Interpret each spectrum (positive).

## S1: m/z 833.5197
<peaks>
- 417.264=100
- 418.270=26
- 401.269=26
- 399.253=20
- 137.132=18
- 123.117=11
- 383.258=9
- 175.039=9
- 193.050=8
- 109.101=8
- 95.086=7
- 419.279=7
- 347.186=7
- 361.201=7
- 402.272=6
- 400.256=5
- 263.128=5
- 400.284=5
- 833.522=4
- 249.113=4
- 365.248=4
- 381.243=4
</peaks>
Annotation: The ion at 417.264 would be the monomer if this is a proton-bound dimer. Fragments with one fitting formula: 109.101 C8H13+, 95.086 C7H11+. tR 10.7 min.

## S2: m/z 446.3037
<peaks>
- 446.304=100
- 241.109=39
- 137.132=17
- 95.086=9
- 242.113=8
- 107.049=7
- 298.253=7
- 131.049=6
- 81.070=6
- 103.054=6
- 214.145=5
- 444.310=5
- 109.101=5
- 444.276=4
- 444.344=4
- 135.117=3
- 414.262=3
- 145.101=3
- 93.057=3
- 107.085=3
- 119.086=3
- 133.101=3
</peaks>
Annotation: Fragments with one fitting formula: 135.117 C10H15+, 133.101 C10H13+, 119.086 C9H11+, 109.101 C8H13+, 107.085 C8H11+, 103.054 C8H7+, 95.086 C7H11+, 81.070 C6H9+. tR 10.4 min.

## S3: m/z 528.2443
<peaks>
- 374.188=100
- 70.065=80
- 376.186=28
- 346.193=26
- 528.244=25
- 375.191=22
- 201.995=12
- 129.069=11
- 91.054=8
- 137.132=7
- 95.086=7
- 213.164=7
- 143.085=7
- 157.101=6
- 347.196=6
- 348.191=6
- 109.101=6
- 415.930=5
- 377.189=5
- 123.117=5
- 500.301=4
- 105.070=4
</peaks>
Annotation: Fragments with one fitting formula: 157.101 C12H13+, 143.085 C11H11+, 129.069 C10H9+, 109.101 C8H13+, 95.086 C7H11+, 91.054 C7H7+, 70.065 C4H8N+. tR 11.0 min.

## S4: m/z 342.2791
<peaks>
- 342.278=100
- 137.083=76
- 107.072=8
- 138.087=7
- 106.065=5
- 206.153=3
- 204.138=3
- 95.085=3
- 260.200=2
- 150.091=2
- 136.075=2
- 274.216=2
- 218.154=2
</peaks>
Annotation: Candidate ion formulas, none certain: C23H36NO+ (87% of fragment height). If right, neutral C23H35NO, [M+H]+. Under C23H36NO+: peaks explained: 206.153 C13H20NO+, 106.065 C7H8N+. tR 10.8 min.

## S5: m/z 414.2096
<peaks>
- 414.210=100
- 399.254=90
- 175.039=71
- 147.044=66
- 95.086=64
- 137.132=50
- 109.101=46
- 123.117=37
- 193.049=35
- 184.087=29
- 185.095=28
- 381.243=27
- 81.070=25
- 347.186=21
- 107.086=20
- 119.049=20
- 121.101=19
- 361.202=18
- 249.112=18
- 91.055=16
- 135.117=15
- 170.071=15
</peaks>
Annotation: Fragments with one fitting formula: 135.117 C10H15+, 109.101 C8H13+, 107.086 C8H11+, 95.086 C7H11+, 91.055 C7H7+, 81.070 C6H9+. tR 10.7 min.

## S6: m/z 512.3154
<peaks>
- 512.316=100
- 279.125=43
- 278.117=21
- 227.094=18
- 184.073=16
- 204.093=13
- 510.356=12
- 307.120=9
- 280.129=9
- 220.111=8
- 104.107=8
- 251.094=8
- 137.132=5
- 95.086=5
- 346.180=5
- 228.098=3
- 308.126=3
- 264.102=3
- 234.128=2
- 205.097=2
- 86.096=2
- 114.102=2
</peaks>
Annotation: Candidate ion formulas, none certain: C27H47NO6P+ (94% of fragment height). Fragments with one fitting formula: 104.107 C5H14NO+, 95.086 C7H11+, 86.096 C5H12N+. tR 10.9 min.

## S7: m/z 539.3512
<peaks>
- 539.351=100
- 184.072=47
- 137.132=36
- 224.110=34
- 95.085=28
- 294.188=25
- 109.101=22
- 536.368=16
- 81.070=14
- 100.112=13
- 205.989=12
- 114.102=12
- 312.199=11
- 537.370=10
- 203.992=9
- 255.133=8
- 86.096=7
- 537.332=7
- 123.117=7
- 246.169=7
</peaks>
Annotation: Fragments with one fitting formula: 109.101 C8H13+, 100.112 C6H14N+, 95.085 C7H11+, 86.096 C5H12N+, 81.070 C6H9+. tR 10.8 min.

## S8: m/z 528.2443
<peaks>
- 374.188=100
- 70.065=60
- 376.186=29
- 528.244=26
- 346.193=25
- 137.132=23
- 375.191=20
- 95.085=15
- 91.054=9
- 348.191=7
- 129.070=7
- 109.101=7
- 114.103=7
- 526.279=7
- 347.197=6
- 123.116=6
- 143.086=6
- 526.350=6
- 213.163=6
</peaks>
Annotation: Fragments with one fitting formula: 143.086 C11H11+, 129.070 C10H9+, 109.101 C8H13+, 91.054 C7H7+, 70.065 C4H8N+. tR 10.7 min.

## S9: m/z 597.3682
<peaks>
- 597.367=100 "precursor"
- 335.215=25 "C19H31N2OS+"
- 126.037=20 "C6H8NS+"
- 165.163=14 "C12H21+"
- 367.241=11 "C20H35N2O2S+"
- 448.299=10
- 109.101=10 "C8H13+"
- 480.326=9
- 186.094=9 "C9H16NOS+"
- 193.158=9 "C13H21O+"
- 508.320=9 "C27H46N3O4S+"
- 169.042=8 "C7H9N2OS+"
- 86.096=8 "C5H12N+"
- 114.091=6 "C6H12NO+"
- 282.126=6
- 210.185=6 "C13H24NO+"
- 336.218=5
- 95.085=5 "C7H11+"
- 123.116=5
- 143.064=4 "C6H11N2S+"
- 213.105=4 "C10H17N2OS+"
- 256.147=3 "C12H22N3OS+"
</peaks>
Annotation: Likely formula C30H52N4O6S ([M+H]+, ion C30H53N4O6S+). (p = 0.82). tR 10.8 min.
Structure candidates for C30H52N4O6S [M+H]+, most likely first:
  CCCC(CCC(C)C1OC(=O)C(C)NC(=O)C(C(C)C)N(C)C(=O)C2(C)CSC(=N2)C(C)NC(=O)C1(C)C)OC (in silico), p=0.09
  CCCC(CCC(C)C1OC(=O)C(C)NC(=O)C(C(C)CC)NC(=O)C2(C)CSC(=N2)C(C)NC(=O)C1(C)C)OC (in silico), p=0.05
  something else, p=0.86

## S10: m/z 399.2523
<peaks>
- 397.236=100
- 95.085=47 "C7H11+"
- 399.251=44 "precursor"
- 137.132=35
- 149.132=31 "C11H17+"
- 109.101=30 "C8H13+"
- 121.101=27
- 107.085=26 "C8H11+"
- 315.159=22 "C19H23O4+"
- 81.070=21 "C6H9+"
- 105.069=21 "C8H9+"
- 93.070=20 "C7H9+"
- 299.236=20 "C21H31O+"
- 177.163=20 "C13H21+"
- 135.117=17 "C10H15+"
- 133.101=16 "C10H13+"
- 301.142=16 "C18H21O4+"
- 119.085=15 "C9H11+"
- 145.101=13 "C11H13+"
- 123.117=12
- 163.147=12 "C12H19+"
- 381.241=12 "C25H33O3+"
</peaks>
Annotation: Ion formula C25H35O4+; adduct and structure open. Likely class: Prenol lipids. (p = 1.00). tR 10.3 min.

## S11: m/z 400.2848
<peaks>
- 400.285=100 "precursor"
- 95.085=75 "C7H11+"
- 137.132=71
- 299.236=38 "C21H31O+"
- 109.101=34 "C8H13+"
- 81.070=30 "C6H9+"
- 383.258=27 "C25H35O3+"
- 177.164=27 "C13H21+"
- 123.116=23
- 398.269=22
- 121.101=21
- 107.085=18 "C8H11+"
- 96.044=16 "C5H6NO+"
- 145.101=16 "C11H13+"
- 133.101=15 "C10H13+"
- 105.070=15 "C8H9+"
- 264.159=14 "C15H22NO3+"
- 119.085=13 "C9H11+"
- 93.070=13 "C7H9+"
- 114.055=12 "C5H8NO2+"
- 135.117=12 "C10H15+"
- 149.132=12 "C11H17+"
</peaks>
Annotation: Ion formula probably C25H38NO3+. (p = 0.87). tR 11.0 min.

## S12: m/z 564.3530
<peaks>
- 564.354=100 "precursor"
- 137.132=27
- 95.086=20 "C7H11+"
- 272.113=19 "C12H18NO6+"
- 532.327=16 "C30H46NO7+"
- 270.097=16 "C12H16NO6+"
- 130.050=14 "C5H8NO3+"
- 488.301=13 "C28H42NO6+"
- 81.070=9 "C6H9+"
- 240.086=8 "C11H14NO5+"
- 352.176=7 "C18H26NO6+"
- 428.228=7 "C21H34NO8+"
- 533.332=5
- 489.304=5
- 109.101=4 "C8H13+"
- 444.276=3 "C26H38NO5+"
- 226.071=3 "C10H12NO5+"
- 396.203=3 "C20H30NO7+"
- 138.136=3
- 456.275=3
- 228.087=2 "C10H14NO5+"
- 271.101=2
</peaks>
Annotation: Ion formula probably C31H50NO8+. (p = 0.51). tR 10.7 min.

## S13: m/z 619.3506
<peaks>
- 619.350=100 "precursor"
- 530.302=25
- 531.305=8
- 137.133=7
- 435.227=4
- 95.085=4 "C7H11+"
- 406.803=4
- 114.102=4 "C5H12N3+"
- 421.153=3 "C17H26N4NaO5S+"
- 332.105=3
</peaks>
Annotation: Likely formula C30H52N4O6S ([M+Na]+, ion C30H52N4NaO6S+). Another ion of the same compound would help confirm this. (p = 0.76). tR 10.8 min.

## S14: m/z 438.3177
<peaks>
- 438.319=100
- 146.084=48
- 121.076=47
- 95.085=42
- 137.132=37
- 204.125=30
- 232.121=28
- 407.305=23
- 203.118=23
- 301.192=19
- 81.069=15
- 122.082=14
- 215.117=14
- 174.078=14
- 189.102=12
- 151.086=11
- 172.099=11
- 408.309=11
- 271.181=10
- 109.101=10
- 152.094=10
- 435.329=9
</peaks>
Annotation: Ion formula probably C23H45NNaO5+. Another ion of the same compound would help confirm this. tR 10.4 min.

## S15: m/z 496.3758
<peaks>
- 496.377=100 "precursor"
- 104.107=77 "C5H14NO+"
- 184.073=35 "C5H15NO4P+"
- 125.000=20 "C2H6O4P+"
- 86.096=13 "C5H12N+"
- 137.132=10
- 95.086=9 "C7H11+"
- 208.097=8
- 265.146=6
- 327.291=5 "C20H39O3+"
- 166.063=5 "C5H13NO3P+"
- 105.110=5
- 494.358=3
- 109.101=3 "C8H13+"
- 114.103=3
- 81.070=3 "C6H9+"
- 250.162=3
- 123.116=3
- 107.085=3
- 185.077=3
- 121.102=3
</peaks>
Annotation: Probably LPC O-17:0, C25H54NO6P, as [M+H]+. (p = 0.76). tR 10.9 min.

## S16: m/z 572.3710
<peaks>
- 184.073=100 "C5H15NO4P+"
- 572.372=28 "precursor"
- 137.133=9
- 125.000=7 "C2H6O4P+"
- 86.096=4 "C5H12N+"
- 570.325=4
- 185.076=4
- 95.086=4
- 114.103=3
- 249.147=3
</peaks>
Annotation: Ion formula C30H55NO7P+; adduct and structure open. Likely class: Glycerophospholipids. This scan alone may not settle the call. (p = 0.95). tR 10.5 min.

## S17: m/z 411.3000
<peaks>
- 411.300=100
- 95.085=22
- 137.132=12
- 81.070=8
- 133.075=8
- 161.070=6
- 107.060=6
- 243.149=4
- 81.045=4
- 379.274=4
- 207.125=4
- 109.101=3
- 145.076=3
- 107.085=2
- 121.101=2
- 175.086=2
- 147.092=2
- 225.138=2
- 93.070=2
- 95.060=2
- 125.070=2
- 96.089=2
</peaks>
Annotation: Candidate ion formulas, none certain: C26H39N2O2+ (100% of fragment height). Precursor loses CH4O to 379.274. Fragments with one fitting formula: 109.101 C8H13+, 107.085 C8H11+, 107.060 C6H7N2+, 95.085 C7H11+, 95.060 C5H7N2+, 93.070 C7H9+, 81.070 C6H9+, 81.045 C4H5N2+. tR 10.2 min.

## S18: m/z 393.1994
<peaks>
- 188.052=100 "C11H10NS+"
- 393.199=65 "precursor"
- 91.054=51 "C7H7+"
- 205.079=19 "C11H13N2S+"
- 105.069=13 "C8H9+"
- 189.056=12
- 120.080=5 "C8H10N+"
- 190.049=4
- 119.085=3
- 92.058=3
- 95.085=3
- 173.029=2
- 161.132=2
- 149.132=2
</peaks>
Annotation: Ion formula probably C24H29N2OS+. (p = 0.68). tR 10.3 min.

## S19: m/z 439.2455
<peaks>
- 439.246=100 "precursor"
- 95.085=16 "C7H11+"
- 407.306=16
- 121.076=13
- 137.132=12
- 179.093=9
- 235.156=8 "C11H23O5+"
- 109.101=6 "C8H13+"
- 408.312=5
- 107.086=4 "C8H11+"
</peaks>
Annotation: Ion formula probably C25H36NaO5+. Another ion of the same compound would help confirm this. (p = 0.70). tR 10.9 min.

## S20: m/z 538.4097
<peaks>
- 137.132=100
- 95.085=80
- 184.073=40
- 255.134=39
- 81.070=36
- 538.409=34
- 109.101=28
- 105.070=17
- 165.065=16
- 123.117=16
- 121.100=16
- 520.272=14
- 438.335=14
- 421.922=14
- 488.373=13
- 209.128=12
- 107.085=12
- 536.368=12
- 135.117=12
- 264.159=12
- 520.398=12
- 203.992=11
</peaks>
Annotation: Precursor loses H2O to 520.398. Fragments with one fitting formula: 135.117 C10H15+, 107.085 C8H11+, 105.070 C8H9+, 95.085 C7H11+, 81.070 C6H9+. tR 11.0 min.

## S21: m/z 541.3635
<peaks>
- 541.364=100 "precursor"
- 137.132=23
- 95.086=18 "C7H11+"
- 255.134=10 "C12H19N2O4+"
- 539.353=10
- 81.070=8 "C6H9+"
- 109.101=5 "C8H13+"
- 105.070=4 "C8H9+"
- 165.066=4 "C8H9N2O2+"
- 438.337=4 "C29H44NO2+"
- 224.111=3
- 123.117=3
- 264.159=3 "C15H22NO3+"
- 209.128=3 "C11H17N2O2+"
- 294.188=3
- 86.097=2 "C5H12N+"
- 392.332=2 "C28H42N+"
- 119.085=2 "C9H11+"
- 405.239=2 "C22H33N2O5+"
- 114.103=2
- 96.089=2
- 206.081=2 "C11H12NO3+"
</peaks>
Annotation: Ion formula probably C32H49N2O5+. (p = 0.51). tR 10.9 min.

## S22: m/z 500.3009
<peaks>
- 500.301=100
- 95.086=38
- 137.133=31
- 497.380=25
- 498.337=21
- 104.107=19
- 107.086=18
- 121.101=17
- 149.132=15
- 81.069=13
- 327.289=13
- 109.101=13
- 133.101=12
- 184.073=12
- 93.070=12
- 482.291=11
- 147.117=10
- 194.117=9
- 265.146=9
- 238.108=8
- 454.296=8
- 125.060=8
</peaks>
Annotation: Precursor loses H2O to 482.291, CH2O2 to 454.296. Fragments with one fitting formula: 149.132 C11H17+, 147.117 C11H15+, 133.101 C10H13+, 109.101 C8H13+, 107.086 C8H11+, 104.107 C5H14NO+, 95.086 C7H11+, 93.070 C7H9+. tR 10.9 min.

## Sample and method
Sample origin: Dictyonella (sponge)
Preparation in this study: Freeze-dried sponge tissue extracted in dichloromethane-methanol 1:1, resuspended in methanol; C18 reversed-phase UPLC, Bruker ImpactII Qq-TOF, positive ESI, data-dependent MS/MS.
Setting: Solomon Islands
Extract: dichloromethane-methanol (1:1)
Material: frozen sponge tissue
Method: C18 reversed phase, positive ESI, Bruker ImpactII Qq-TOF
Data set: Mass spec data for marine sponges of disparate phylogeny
